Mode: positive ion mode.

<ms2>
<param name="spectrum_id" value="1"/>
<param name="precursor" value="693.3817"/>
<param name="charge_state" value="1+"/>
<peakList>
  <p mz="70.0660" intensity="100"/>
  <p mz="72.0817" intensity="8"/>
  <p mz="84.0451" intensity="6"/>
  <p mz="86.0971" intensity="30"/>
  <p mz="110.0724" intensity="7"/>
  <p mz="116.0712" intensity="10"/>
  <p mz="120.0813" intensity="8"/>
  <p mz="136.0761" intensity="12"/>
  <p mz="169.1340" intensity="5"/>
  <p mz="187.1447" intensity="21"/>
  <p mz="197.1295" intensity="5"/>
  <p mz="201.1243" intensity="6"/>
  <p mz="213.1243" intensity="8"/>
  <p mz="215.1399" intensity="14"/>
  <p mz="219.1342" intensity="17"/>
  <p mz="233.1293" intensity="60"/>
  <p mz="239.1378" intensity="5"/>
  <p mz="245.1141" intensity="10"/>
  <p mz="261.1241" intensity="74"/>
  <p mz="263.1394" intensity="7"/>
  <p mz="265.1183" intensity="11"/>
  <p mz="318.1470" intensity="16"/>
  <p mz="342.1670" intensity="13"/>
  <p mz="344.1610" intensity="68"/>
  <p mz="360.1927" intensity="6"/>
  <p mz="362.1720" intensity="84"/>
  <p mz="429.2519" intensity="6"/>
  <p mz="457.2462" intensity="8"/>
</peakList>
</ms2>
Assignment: Assigned ions: 362.1720 C18H24N3O5+, 70.0660 C4H8N+. Likely formula C33H52N6O10 ([M+H]+, ion C33H53N6O10+). Likely class: Polypeptides. Estimated probability 0.89. tR 8.6 min.

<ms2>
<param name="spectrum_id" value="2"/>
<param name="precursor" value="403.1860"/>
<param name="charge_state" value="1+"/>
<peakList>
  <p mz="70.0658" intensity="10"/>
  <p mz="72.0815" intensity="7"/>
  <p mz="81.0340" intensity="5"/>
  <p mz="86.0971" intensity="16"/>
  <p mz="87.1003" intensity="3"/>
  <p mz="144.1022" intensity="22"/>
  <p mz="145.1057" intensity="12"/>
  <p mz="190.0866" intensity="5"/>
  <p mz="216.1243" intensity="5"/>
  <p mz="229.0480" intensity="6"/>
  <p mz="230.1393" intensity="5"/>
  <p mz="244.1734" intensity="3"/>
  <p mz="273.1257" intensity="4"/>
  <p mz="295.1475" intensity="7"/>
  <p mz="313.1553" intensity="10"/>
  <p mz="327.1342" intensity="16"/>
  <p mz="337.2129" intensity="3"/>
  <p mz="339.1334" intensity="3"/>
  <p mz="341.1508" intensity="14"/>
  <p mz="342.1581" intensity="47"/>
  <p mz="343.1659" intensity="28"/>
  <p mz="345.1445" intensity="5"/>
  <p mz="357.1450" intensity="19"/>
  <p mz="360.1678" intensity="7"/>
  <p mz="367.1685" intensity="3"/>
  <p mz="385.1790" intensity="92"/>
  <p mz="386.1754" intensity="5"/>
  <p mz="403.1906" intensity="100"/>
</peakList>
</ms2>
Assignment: Mass differences fit C2H6O to 357.1450, C2H4O2 to 343.1659. Tentative composition C21H27N2O6+. A better scan would help confirm this. Estimated probability 0.72. tR 8.6 min.

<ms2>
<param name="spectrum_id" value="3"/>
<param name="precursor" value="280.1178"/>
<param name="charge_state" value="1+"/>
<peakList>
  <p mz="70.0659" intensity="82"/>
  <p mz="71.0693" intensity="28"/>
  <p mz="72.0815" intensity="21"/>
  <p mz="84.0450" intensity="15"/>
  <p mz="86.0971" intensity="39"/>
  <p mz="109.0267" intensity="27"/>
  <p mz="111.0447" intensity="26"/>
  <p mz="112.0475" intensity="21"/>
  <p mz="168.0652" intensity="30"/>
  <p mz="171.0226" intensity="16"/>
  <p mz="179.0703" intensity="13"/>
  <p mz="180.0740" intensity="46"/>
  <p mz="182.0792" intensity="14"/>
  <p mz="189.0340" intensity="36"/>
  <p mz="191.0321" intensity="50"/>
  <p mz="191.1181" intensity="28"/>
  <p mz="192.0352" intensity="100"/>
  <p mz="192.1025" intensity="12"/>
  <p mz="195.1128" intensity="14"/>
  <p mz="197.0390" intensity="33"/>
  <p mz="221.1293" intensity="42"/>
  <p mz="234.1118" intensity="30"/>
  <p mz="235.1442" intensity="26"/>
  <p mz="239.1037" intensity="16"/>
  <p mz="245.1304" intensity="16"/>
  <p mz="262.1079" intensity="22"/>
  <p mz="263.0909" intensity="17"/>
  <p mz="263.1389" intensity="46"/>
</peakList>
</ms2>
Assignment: Mass differences fit H2O to 262.1079. Fragments: 111.0447 C6H7O2+, 86.0971 C5H12N+, 70.0659 C4H8N+. Likely formula C14H17NO5 ([M+H]+, ion C14H18NO5+). Some main peaks are unassigned, so the spectrum may be mixed. tR 8.6 min.

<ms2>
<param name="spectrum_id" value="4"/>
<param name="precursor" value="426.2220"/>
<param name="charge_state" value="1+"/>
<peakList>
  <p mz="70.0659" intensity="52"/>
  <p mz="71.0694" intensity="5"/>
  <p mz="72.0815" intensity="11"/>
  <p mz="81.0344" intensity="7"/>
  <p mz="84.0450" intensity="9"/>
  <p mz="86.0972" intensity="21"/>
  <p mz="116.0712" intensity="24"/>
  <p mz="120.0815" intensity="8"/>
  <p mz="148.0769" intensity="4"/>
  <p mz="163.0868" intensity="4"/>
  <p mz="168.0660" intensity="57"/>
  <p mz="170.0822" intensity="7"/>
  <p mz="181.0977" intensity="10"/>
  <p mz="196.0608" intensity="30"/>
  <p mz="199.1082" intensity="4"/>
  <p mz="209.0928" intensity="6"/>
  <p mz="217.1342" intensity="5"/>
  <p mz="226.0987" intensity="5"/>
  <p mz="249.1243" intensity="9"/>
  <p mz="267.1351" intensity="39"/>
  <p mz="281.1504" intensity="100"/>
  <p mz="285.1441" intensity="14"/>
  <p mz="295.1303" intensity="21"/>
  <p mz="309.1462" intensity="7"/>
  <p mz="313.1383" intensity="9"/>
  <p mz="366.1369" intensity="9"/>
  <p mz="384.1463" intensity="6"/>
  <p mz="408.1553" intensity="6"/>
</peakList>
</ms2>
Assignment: By mass alone: 168.0660 C8H10NO3+, 116.0712 C5H10NO2+, 86.0972 C5H12N+, 72.0815 C4H10N+, 70.0659 C4H8N+. Possible markers: 86.0972 (leucine or isoleucine immonium), 70.0659 (proline immonium). tR 8.6 min.

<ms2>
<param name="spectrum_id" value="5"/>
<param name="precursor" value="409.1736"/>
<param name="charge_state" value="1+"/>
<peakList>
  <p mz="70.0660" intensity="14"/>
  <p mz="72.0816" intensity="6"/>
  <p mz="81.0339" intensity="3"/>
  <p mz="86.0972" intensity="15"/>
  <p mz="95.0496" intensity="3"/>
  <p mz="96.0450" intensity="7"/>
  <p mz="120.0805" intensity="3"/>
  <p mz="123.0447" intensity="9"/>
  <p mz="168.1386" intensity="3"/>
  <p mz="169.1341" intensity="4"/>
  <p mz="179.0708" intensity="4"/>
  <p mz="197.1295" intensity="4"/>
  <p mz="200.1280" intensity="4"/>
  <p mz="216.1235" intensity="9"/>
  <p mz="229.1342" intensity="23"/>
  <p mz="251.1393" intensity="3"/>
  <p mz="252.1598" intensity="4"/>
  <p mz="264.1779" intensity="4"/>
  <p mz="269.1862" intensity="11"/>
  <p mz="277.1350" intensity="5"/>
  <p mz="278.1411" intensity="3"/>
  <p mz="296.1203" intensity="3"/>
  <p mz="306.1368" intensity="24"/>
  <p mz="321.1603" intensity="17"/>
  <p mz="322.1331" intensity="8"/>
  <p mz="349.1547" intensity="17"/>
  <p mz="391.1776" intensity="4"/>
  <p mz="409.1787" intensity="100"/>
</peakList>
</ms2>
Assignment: Mass differences fit C2H4O2 to 349.1547. By mass alone: 123.0447 C7H7O2+, 96.0450 C5H6NO+, 86.0972 C5H12N+, 72.0816 C4H10N+, 70.0660 C4H8N+. Possible markers: 86.0972 (leucine or isoleucine immonium), 70.0660 (proline immonium). tR 8.6 min.

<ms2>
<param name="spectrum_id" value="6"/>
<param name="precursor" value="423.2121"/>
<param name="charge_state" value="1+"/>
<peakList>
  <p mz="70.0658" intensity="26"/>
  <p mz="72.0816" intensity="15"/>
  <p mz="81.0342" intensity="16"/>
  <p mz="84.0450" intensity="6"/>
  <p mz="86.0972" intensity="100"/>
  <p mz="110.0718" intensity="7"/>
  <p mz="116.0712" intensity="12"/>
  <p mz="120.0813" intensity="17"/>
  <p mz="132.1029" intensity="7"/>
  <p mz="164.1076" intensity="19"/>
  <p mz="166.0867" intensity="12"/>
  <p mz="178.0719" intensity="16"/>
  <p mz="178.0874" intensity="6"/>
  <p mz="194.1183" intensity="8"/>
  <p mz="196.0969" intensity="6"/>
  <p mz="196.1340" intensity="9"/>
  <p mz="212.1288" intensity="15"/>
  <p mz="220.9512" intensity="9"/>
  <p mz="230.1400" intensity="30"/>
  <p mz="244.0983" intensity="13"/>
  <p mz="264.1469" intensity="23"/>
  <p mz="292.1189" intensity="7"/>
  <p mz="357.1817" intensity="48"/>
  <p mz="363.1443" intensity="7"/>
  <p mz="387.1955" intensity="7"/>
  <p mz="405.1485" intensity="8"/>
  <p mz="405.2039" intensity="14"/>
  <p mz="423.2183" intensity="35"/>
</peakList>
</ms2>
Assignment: Mass differences fit H2O to 405.2039. Tentative composition C21H31N2O7+. Another ion of the same compound would help confirm this. Estimated probability 0.76. tR 8.7 min.

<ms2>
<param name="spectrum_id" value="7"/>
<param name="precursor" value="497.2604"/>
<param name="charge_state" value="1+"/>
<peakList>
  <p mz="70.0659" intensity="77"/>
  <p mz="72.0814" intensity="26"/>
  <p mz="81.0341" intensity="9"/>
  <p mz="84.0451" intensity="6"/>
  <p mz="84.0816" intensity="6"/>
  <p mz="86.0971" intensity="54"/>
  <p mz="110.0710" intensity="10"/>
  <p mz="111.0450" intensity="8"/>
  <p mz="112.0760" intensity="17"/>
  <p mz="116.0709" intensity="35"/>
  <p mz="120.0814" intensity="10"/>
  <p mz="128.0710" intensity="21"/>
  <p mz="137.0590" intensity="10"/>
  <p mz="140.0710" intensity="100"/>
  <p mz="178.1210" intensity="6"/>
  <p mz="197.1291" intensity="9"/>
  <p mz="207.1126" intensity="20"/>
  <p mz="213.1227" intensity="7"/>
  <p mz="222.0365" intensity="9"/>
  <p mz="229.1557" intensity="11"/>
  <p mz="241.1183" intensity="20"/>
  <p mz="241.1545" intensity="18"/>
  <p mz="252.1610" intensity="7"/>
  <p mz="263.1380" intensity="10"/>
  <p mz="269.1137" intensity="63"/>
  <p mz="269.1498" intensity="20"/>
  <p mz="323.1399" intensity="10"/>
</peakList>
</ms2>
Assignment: By mass alone: 140.0710 C7H10NO2+, 116.0709 C5H10NO2+, 86.0971 C5H12N+, 72.0814 C4H10N+, 70.0659 C4H8N+. Possible markers: 86.0971 (leucine or isoleucine immonium), 70.0659 (proline immonium). tR 8.7 min.

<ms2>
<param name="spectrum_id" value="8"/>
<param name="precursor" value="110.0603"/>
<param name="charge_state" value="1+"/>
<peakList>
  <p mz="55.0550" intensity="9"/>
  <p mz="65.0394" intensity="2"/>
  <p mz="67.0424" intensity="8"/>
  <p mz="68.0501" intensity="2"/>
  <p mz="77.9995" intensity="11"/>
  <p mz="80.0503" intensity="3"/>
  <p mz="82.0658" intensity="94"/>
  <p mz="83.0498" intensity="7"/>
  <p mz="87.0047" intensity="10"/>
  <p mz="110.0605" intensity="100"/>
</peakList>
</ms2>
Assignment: Mass differences fit CO to 82.0658. Tentative composition C6H8NO+. This spectrum alone may not be enough to confirm it. Estimated probability 0.54. tR 8.7 min.
Possible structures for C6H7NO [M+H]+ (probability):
  Cn1cccc1C=O 0.21
  6-Methyl-3-hydroxypyridine, Cc1ccc(O)cn1 0.03
  none of these 0.76

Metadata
Source given for the study: cereal vinegar sediment (food)
Mass spectrometer: Q Exactive HF-X
Study design: Untargeted LC-MS/MS profiling of the metabolite composition of cereal vinegar sediment, a precipitate from traditional grain vinegar. Runs are replicate extracts of the same sediment in positive mode; the hepatoprotective mouse study is not part of these runs.
Method: positive mode, HSS T3, Q Exactive HF-X
Extract: 80% methanol
Material: cereal vinegar sediment
Project: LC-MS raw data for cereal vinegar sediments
Tags: cereal vinegar sediment, LC-MS
